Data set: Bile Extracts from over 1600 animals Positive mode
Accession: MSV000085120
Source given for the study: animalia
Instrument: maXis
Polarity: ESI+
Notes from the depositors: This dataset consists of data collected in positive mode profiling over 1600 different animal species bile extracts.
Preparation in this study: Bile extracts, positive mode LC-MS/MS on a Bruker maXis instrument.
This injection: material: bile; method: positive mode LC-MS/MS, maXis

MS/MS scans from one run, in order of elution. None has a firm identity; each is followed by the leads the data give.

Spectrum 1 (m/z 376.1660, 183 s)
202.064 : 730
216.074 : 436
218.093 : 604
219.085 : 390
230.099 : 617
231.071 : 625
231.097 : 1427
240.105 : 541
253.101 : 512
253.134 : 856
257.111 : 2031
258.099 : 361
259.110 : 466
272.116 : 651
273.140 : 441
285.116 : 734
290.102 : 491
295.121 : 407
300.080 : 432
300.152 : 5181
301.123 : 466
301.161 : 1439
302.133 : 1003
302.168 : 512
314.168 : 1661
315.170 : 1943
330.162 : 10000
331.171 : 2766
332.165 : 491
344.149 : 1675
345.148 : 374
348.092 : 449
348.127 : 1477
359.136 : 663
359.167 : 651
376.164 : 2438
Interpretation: Likely formula C19H22FN3O4 ([M+H]+, ion C19H23FN3O4+). Class: Quinolines and derivatives. A better scan would help confirm this.
Chance of each structure for C19H22FN3O4 [M+H]+: CC[N+]1([O-])CCN(c2cc3c(cc2F)c(=O)c(C(=O)O)cn3C2CC2)CC1 (34%) | CC1CCc2c(N3CC[N+](C)([O-])CC3)c(F)cc3c(=O)c(C(=O)O)cn1c23 (in silico) (4%) | none of these (62%)
Peaks: m/z 376.164 C19H23FN3O4+ precursor | m/z 359.136 C19H20FN2O4+ (loss of NH3) | m/z 330.162 C18H21FN3O2+ (loss of CH2O2) | m/z 315.170 C18H23N2O3+ (loss of CFNO) | m/z 314.168 C18H21FN3O+ (loss of CH2O3) | m/z 302.168 C17H21FN3O+ (loss of C2H2O3) | m/z 301.123 C18H18FO3+ (loss of CH5N3O) | m/z 300.152 C17H19FN3O+ (loss of C2H4O3) | m/z 273.140 C16H18FN2O+ (loss of C3H5NO3) | m/z 253.101 C17H14FO+ (loss of C2H9N3O3) | m/z 230.099 C14H13FNO+ (loss of C5H10N2O3)

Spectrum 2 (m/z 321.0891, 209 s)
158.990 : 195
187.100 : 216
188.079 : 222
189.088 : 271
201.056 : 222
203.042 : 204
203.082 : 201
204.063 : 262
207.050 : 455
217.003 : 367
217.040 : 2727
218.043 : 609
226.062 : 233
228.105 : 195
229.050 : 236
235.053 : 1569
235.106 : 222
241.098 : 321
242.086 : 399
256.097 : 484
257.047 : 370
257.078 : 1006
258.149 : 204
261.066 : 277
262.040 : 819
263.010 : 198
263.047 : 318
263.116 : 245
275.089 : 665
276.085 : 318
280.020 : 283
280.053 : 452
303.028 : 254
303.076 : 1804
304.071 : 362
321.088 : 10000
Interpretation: [M+H]+ of C15H13FN2O5; best candidate, uncertain: O=C(O)CNc1cc2c(cc1F)c(=O)c(C(=O)O)cn2C1CC1. A better scan would help confirm this.
Chance of each structure for C15H13FN2O5 [M+H]+: O=C(O)CNc1cc2c(cc1F)c(=O)c(C(=O)O)cn2C1CC1 (53%) | none of these (47%)
Peaks: m/z 321.088 C15H14FN2O5+ precursor | m/z 303.076 C15H12FN2O4+ (loss of H2O) | m/z 276.085 C14H14NO5+ (loss of CFN) | m/z 261.066 C13H10FN2O3+ (loss of C2H4O2) | m/z 257.078 C15H13O4+ (loss of HFN2O) | m/z 256.097 C15H14NO3+ (loss of FNO2) | m/z 235.053 C11H8FN2O3+ (loss of C4H6O2)

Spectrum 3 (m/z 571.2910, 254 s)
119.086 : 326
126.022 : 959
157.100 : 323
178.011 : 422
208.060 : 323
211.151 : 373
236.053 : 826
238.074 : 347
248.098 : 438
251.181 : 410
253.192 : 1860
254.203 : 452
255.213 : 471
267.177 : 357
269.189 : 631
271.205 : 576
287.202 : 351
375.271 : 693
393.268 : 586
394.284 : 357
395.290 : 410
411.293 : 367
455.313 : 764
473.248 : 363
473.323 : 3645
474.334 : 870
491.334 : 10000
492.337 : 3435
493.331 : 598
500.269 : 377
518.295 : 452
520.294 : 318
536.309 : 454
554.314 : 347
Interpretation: Tentative composition C27H48NaO9S+. Class: Steroids and steroid derivatives.
Chance of each structure for C27H48O9S [M+Na]+: 5beta-scymnol sulfate, CC(CCC(O)C(CO)COS(=O)(=O)O)C1CCC2C3C(O)CC4CC(O)CCC4(C)C3CC(O)C12C (7%) | CC(CCCC(C)C1C(O)C(O)C2C1(C)CCC1C3(C)CCC(O)CC3CC(O)C12O)COS(=O)(=O)O (4%) | none of these (89%)
Peaks: m/z 491.334 C27H48NaO6+ (loss of SO3) | m/z 473.323 C27H46NaO5+ (loss of H2O4S) | m/z 455.313 C24H48NaO4S+ (loss of C3O5) | m/z 393.268 C20H41O5S+ (loss of C7H7NaO4)

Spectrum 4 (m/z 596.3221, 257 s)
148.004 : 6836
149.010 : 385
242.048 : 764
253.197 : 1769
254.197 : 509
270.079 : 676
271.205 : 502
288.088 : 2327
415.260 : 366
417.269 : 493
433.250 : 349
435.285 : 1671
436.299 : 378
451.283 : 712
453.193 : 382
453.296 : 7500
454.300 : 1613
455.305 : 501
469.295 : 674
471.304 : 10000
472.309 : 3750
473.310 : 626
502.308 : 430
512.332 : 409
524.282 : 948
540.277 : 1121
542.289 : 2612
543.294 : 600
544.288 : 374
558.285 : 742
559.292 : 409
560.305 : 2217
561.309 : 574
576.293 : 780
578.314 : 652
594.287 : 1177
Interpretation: Tentatively CC(CCC(O)C(C)C(=O)NCCS(=O)(=O)O)C1CCC2C3C(O)CC4CC(O)CCC4(C)C3CC(O)C12C or a related isomer (C29H51NO8S, [M+Na]+). Class: Steroids and steroid derivatives.
Peaks: m/z 578.314 C29H49NNaO7S+ (loss of H2O) | m/z 471.304 C27H44NaO5+ (loss of C2H7NO3S)

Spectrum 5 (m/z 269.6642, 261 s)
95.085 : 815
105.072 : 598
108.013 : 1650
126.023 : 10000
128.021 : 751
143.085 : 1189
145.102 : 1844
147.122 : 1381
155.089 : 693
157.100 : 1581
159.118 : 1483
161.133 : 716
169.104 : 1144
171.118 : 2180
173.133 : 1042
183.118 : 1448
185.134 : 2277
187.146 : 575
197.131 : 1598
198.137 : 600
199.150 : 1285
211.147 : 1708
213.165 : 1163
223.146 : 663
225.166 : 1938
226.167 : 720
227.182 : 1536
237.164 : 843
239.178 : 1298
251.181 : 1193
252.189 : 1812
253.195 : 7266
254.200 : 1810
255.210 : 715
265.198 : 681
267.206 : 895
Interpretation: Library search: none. No formula scored well.

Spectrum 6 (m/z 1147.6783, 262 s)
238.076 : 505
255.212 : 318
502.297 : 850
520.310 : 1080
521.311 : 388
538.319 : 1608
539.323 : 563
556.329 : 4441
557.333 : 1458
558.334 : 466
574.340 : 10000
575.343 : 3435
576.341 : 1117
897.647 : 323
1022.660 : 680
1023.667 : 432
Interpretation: Composition C58H103N2O16S2+; not identified further. Some main peaks are unassigned, so the spectrum may be mixed.

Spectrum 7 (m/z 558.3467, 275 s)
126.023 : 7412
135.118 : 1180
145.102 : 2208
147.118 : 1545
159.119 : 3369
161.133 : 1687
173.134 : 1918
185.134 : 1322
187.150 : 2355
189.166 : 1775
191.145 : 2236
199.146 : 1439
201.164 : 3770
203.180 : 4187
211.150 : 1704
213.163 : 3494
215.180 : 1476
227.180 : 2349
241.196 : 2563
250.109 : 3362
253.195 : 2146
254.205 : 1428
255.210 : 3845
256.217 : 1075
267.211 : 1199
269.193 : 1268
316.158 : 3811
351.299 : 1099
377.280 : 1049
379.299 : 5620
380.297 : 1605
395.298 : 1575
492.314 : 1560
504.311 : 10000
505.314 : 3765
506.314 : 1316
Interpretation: Tentatively CC(CCCC(C)C1CCC2C3C(O)CC4CC(O)CCC4(C)C3CC(O)C12C)C(=O)NCCS(=O)(=O)O or a related isomer (C29H51NO7S, [M+H]+). Class: Steroids and steroid derivatives.
Chance of each structure for C29H51NO7S [M+H]+: CC(CCCC(C)C1CCC2C3C(O)CC4CC(O)CCC4(C)C3CC(O)C12C)C(=O)NCCS(=O)(=O)O (44%) | none of these (56%)
Peaks: m/z 492.314 C28H46NO4S+ (loss of CH6O3) | m/z 377.280 C27H37O+ (loss of C2H15NO6S) | m/z 316.158 C15H26NO4S+ | m/z 269.193 C16H29OS+ | m/z 255.210 C19H27+ | m/z 253.195 C19H25+ | m/z 227.180 C17H23+ | m/z 215.180 C16H23+ | m/z 213.163 C16H21+ | m/z 203.180 C15H23+ | m/z 201.164 C15H21+ | m/z 199.146 C15H19+ | m/z 191.145 C10H23OS+ | m/z 189.166 C11H25S+ | m/z 187.150 C11H23S+ | m/z 173.134 C10H21S+ | m/z 161.133 C12H17+ | m/z 159.119 C9H19S+ | m/z 147.118 C11H15+ | m/z 145.102 C11H13+ | m/z 135.118 C10H15+ | m/z 126.023 C2H8NO3S+

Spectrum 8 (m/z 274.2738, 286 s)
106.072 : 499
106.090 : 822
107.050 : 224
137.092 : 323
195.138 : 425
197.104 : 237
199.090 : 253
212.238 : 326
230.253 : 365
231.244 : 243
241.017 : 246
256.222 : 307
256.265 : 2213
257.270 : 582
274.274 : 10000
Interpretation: Tentative composition C16H36NO2+.

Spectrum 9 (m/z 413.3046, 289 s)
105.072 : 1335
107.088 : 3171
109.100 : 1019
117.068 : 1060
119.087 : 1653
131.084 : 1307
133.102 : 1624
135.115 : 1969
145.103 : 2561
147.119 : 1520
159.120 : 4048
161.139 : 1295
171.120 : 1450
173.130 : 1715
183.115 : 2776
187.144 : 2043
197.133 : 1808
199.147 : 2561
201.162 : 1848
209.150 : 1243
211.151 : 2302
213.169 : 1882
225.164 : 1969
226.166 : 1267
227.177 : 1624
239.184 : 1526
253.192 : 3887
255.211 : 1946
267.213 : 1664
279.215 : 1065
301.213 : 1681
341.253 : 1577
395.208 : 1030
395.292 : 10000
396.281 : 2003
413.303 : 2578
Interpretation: Likely formula C27H44O5 ([M+H-2H2O]+, ion C27H41O3+).

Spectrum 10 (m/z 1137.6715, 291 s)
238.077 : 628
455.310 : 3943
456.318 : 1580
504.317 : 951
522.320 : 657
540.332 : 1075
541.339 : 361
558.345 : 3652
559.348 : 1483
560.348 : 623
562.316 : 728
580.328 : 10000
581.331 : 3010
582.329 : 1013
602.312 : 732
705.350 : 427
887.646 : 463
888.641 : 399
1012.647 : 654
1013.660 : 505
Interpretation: Tentative composition C58H102N2NaO14S2+. A better scan would help confirm this. Some main peaks are unassigned, so the spectrum may be mixed.

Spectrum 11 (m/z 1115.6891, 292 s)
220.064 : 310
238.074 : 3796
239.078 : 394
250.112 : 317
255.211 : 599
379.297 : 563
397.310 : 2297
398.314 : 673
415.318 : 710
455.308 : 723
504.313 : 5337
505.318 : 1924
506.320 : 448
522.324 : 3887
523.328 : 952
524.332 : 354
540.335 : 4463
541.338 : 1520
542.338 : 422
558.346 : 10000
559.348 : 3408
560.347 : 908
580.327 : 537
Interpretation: Tentative composition C58H103N2O14S2+. Some main peaks are unassigned, so the spectrum may be mixed.

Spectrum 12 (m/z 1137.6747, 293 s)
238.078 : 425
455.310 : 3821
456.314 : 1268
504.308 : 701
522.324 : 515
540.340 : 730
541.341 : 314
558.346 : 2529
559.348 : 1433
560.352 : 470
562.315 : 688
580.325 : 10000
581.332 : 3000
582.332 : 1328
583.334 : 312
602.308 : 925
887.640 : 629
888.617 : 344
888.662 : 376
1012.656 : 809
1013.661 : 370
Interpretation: Tentative composition C58H102N2NaO14S2+. A better scan would help confirm this. Some main peaks are unassigned, so the spectrum may be mixed.

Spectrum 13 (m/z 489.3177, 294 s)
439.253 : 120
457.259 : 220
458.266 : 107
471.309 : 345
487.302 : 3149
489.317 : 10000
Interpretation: Composition C27H46NaO6+; not identified further. A better scan would help confirm this.

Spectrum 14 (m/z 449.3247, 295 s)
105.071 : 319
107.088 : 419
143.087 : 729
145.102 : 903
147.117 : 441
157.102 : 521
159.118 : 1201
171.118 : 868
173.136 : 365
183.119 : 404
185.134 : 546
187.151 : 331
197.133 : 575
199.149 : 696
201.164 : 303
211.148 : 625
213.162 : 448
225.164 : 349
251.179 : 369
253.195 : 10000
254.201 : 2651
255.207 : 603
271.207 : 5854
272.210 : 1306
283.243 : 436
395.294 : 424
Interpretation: Composition C27H45O5+; not identified further. A better scan would help confirm this. Some main peaks are unassigned, so the spectrum may be mixed.

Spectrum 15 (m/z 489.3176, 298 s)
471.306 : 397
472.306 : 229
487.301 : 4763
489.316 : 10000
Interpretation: Likely formula C27H46O6 ([M+Na]+, ion C27H46NaO6+).

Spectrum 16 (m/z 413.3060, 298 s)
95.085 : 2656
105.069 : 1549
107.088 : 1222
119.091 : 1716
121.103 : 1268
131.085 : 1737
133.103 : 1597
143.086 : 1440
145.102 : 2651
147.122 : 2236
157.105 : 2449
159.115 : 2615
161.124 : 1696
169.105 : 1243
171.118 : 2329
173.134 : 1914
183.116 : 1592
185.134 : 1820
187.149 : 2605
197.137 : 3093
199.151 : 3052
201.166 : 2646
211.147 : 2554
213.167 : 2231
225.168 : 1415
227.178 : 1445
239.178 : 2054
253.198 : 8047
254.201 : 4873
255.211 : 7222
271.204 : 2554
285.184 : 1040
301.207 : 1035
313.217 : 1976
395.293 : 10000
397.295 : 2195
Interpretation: Composition C27H41O3+; not identified further. A better scan would help confirm this.
Chance of each structure for C27H40O3 [M+H]+: Episceptrumgenin, C=C1CCC2(OC1)OC1CC3C4CC=C5CC(O)CCC5(C)C4CCC3(C)C1C2C (6%) | Calcipotriol, C=C1C(=CC=C2CCCC3(C)C2CCC3C(C)C=CC(O)C2CC2)CC(O)CC1O (6%) | C=C1C(=CC=C2CCCC3(C)C2CCC3C(C)CCC(=O)C2CC2)CC(O)CC1O (3%) | none of these (85%)
Peaks: m/z 395.293 C27H39O2+ (loss of H2O) | m/z 313.217 C21H29O2+ (loss of C6H12O) | m/z 285.184 C19H25O2+ (loss of C8H16O) | m/z 271.204 C19H27O+ (loss of C8H14O2) | m/z 255.211 C19H27+ (loss of C8H14O3) | m/z 239.178 C18H23+ (loss of C9H18O3) | m/z 227.178 C17H23+ (loss of C10H18O3) | m/z 211.147 C16H19+ | m/z 187.149 C14H19+ | m/z 183.116 C14H15+ | m/z 173.134 C13H17+ | m/z 171.118 C13H15+ | m/z 159.115 C12H15+ | m/z 145.102 C11H13+ | m/z 143.086 C11H11+ | m/z 131.085 C10H11+ | m/z 105.069 C8H9+ | m/z 95.085 C7H11+
